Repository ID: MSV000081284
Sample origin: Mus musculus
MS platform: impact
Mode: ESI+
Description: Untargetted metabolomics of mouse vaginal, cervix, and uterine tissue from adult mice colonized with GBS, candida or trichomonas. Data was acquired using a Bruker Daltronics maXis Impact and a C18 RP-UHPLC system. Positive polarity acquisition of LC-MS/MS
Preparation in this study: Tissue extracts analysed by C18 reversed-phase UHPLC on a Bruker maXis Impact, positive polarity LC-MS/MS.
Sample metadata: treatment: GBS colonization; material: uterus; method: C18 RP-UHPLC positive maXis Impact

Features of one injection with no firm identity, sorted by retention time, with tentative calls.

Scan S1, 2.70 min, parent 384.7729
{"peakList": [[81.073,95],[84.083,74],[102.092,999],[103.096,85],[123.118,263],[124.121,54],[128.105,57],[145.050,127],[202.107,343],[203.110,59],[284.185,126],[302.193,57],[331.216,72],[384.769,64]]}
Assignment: By mass alone: 123.118 C9H15+, 102.092 C5H12NO+.

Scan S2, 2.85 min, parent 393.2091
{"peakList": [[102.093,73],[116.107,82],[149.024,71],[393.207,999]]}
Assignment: Best ion formula, uncertain: C16H34NaO9+. Another ion of the same compound would help confirm this.

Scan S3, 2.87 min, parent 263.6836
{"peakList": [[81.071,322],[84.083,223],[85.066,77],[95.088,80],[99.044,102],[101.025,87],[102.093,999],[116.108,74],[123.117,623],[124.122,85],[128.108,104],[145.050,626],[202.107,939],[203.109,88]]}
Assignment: No annotation.

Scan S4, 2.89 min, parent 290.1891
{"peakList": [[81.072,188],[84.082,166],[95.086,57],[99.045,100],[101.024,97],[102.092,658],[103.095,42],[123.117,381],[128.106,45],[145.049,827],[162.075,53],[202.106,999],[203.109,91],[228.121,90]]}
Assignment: By mass alone: 123.117 C9H15+, 102.092 C5H12NO+, 95.086 C7H11+, 84.082 C5H10N+. Often a marker: 84.082 (lysine or pipecolate immonium); isomers are possible.

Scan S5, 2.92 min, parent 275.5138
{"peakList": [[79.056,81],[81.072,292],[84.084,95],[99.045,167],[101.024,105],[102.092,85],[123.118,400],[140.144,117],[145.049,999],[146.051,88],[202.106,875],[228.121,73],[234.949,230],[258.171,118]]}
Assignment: Likely inorganic or metal-containing ion. A better scan would help confirm this.

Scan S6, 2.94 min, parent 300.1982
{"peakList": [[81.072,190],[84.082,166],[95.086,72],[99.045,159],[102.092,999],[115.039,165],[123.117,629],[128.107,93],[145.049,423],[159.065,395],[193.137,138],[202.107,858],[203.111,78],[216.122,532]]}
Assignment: Probably not a sample metabolite as such: magnesium adduct ion, MgC12H31NO4Na+.

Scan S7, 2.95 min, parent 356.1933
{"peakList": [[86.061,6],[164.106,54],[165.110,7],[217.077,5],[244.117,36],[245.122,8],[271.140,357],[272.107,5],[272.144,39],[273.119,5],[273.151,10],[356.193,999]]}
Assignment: C18H27N3NaO3+; most likely C18H27N3O3 as [M+Na]+. No structure assigned. Another ion of the same compound would help confirm this.

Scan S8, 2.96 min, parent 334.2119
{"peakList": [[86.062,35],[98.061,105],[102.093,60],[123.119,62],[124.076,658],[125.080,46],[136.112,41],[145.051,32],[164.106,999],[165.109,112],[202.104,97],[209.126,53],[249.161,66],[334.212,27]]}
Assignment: C18H28N3O3+; most likely C18H27N3O3 as [M+H]+. No structure assigned.
Candidates for C18H27N3O3 [M+H]+, with the chance of each: O=C1CCCN1C=CCC(CCN1CCCC1=O)N1CCCC1=O (in silico): 0.07; O=C1CCCN1C1CC(N2CCCC2=O)CC(N2CCCC2=O)C1 (in silico): 0.03; other: 0.90

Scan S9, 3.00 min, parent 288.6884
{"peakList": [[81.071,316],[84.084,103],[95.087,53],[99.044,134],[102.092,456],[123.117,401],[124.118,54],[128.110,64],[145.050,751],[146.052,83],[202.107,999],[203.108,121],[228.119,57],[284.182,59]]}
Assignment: No annotation.

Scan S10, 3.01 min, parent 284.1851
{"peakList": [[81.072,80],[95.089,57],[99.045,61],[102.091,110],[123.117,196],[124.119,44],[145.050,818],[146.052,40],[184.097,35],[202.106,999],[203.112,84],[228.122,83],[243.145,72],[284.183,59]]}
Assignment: Best ion formula, uncertain: C15H26NO4+. A better scan would help confirm this.

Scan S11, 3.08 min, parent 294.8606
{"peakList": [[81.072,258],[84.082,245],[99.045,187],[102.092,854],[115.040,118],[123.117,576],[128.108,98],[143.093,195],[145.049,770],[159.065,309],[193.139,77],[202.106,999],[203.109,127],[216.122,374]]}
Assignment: Not annotated.

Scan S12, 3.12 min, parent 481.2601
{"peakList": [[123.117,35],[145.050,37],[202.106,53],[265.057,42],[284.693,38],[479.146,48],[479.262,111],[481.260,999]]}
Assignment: Best ion formula, uncertain: C20H42NaO11+. Another ion of the same compound would help confirm this.

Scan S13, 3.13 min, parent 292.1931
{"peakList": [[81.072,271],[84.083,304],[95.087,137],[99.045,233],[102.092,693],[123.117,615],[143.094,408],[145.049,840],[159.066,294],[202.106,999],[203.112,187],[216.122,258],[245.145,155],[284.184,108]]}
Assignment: By mass alone: 123.117 C9H15+, 99.045 C5H7O2+, 95.087 C7H11+.

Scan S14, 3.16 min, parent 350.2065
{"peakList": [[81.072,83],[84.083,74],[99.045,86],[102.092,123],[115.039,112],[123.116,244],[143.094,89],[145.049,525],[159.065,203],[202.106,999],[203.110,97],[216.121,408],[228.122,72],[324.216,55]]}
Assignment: C18H28N3O4+; most likely C18H27N3O4 as [M+H]+. No structure assigned. A better scan would help confirm this.
Candidates for C18H27N3O4 [M+H]+, with the chance of each: Leu-Ala-Phe, CC(C)CC(N)C(=O)NC(C)C(=O)NC(Cc1ccccc1)C(=O)O: 0.06; Phe-Ala-Ile, CCC(C)C(NC(=O)C(C)NC(=O)C(N)Cc1ccccc1)C(=O)O: 0.06; Phe-Ile-Ala, CCC(C)C(NC(=O)C(N)Cc1ccccc1)C(=O)NC(C)C(=O)O: 0.04; Ala-Phe-Leu, CC(C)CC(NC(=O)C(Cc1ccccc1)NC(=O)C(C)N)C(=O)O: 0.04; Phe-Leu-Ala, CC(C)CC(NC(=O)C(N)Cc1ccccc1)C(=O)NC(C)C(=O)O: 0.04; other: 0.76

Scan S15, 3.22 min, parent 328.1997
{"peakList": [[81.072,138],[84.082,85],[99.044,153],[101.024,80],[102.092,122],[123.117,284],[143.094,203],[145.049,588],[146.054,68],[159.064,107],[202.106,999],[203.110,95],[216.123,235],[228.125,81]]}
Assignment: By mass alone: 123.117 C9H15+.

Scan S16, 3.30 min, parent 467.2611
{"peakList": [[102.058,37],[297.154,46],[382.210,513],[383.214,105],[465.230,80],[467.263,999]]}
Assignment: Best ion formula, uncertain: C24H36N4NaO4+.
Candidates for C24H36N4O4 [M+Na]+, with the chance of each: CCCNC(=O)N(C)CC1Oc2ncc(C3=CCCC3)cc2C(=O)N(C(C)CO)CC1C: 0.07; CC(C)NC(=O)N1CCC(CC(=O)O)C(CCN2CC3CC(C2)c2cccc(=O)n2C3)C1: 0.04; other: 0.89

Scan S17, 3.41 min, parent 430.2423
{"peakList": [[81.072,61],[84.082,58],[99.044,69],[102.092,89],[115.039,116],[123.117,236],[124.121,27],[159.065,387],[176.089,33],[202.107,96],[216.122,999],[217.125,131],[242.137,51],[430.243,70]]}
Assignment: Likely COC(=O)CCC(=O)OCCN1C(C)(C)CC(OC(=O)CCC(=O)OC)CC1(C)C (C21H35NO8, [M+H]+). Class: Carboxylic acids and derivatives.
Candidates for C21H35NO8 [M+H]+, with the chance of each: COC(=O)CCC(=O)OCCN1C(C)(C)CC(OC(=O)CCC(=O)OC)CC1(C)C: 0.78; other: 0.22

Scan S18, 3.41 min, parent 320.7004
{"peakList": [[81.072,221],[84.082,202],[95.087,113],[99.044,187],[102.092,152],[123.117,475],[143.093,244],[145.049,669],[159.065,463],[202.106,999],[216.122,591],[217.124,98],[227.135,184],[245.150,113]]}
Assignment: By mass alone: 95.087 C7H11+.

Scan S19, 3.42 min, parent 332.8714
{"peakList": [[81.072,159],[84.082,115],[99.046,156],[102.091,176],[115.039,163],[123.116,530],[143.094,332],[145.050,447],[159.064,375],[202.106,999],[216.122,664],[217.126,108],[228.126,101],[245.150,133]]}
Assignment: By mass alone: 123.116 C9H15+, 115.039 C5H7O3+.

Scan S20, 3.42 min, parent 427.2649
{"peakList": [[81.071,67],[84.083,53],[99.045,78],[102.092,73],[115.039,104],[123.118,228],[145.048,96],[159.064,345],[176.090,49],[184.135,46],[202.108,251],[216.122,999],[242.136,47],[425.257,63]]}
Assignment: By mass alone: 123.118 C9H15+, 115.039 C5H7O3+, 102.092 C5H12NO+, 99.045 C5H7O2+.

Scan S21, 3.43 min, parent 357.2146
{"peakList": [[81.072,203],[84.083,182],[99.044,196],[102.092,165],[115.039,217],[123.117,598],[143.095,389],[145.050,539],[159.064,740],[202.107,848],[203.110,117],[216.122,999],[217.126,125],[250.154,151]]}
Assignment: Probably not a sample metabolite as such: magnesium adduct ion, MgC17H34N2O2Cl+.

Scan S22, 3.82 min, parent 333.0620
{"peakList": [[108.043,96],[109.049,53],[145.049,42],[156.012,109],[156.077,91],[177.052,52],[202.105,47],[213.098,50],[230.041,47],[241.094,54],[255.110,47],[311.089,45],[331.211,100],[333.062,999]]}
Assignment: Likely Sulfadimethoxine, COc1cc(NS(=O)(=O)c2ccc(N)cc2)nc(OC)n1 (C12H14N4O4S, [M+Na]+). Class: Benzene and substituted derivatives.
Candidates for C12H14N4O4S [M+Na]+, with the chance of each: Sulfadimethoxine, COc1cc(NS(=O)(=O)c2ccc(N)cc2)nc(OC)n1: 0.79; other: 0.21

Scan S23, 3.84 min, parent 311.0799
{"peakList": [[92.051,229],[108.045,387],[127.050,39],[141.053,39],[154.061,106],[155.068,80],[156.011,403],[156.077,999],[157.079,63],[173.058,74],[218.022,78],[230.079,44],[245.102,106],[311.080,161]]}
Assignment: Likely Sulfadimethoxine, COc1cc(NS(=O)(=O)c2ccc(N)cc2)nc(OC)n1 (C12H14N4O4S, [M+H]+). Class: Benzene and substituted derivatives.
Candidates for C12H14N4O4S [M+H]+, with the chance of each: Sulfadimethoxine, COc1cc(NS(=O)(=O)c2ccc(N)cc2)nc(OC)n1: 0.79; sulphamoprine, COc1cc(OC)nc(NS(=O)(=O)c2ccc(N)cc2)n1: 0.09; Sulfadoxine, COc1ncnc(NS(=O)(=O)c2ccc(N)cc2)c1OC: 0.05; other: 0.07

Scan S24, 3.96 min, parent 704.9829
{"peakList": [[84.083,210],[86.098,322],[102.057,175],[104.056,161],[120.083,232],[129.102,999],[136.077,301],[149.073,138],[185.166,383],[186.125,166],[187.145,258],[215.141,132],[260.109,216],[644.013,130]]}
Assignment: By mass alone: 136.077 C8H10NO+. Often a marker: 136.077 (tyrosine immonium); isomers are possible.

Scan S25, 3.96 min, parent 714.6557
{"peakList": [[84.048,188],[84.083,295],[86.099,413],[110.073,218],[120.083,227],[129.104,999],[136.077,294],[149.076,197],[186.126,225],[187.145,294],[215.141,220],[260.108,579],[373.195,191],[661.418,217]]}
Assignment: By mass alone: 136.077 C8H10NO+. Often a marker: 136.077 (tyrosine immonium); isomers are possible.

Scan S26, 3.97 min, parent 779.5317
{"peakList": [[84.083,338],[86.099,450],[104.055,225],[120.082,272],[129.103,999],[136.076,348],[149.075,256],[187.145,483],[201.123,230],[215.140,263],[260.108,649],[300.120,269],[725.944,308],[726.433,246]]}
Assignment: By mass alone: 136.076 C8H10NO+, 129.103 C6H13N2O+, 120.082 C8H10N+. Often a marker: 136.076 (tyrosine immonium), 120.082 (phenylalanine immonium); isomers are possible.

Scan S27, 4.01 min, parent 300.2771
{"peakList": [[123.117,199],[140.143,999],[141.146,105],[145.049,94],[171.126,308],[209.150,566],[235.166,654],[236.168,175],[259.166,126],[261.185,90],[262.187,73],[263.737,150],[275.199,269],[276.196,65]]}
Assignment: Not annotated.

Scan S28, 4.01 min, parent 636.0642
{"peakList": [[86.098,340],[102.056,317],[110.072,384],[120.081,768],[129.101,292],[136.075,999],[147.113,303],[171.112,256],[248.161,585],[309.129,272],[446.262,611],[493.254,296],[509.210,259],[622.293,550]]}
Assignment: By mass alone: 120.081 C8H10N+, 102.056 C4H8NO2+. Often a marker: 120.081 (phenylalanine immonium); isomers are possible.

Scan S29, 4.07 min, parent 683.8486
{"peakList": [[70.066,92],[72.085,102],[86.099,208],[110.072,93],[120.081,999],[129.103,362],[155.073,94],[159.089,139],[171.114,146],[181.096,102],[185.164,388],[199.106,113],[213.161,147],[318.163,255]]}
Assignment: By mass alone: 129.103 C6H13N2O+, 120.081 C8H10N+, 70.066 C4H8N+. Often a marker: 120.081 (phenylalanine immonium); isomers are possible.
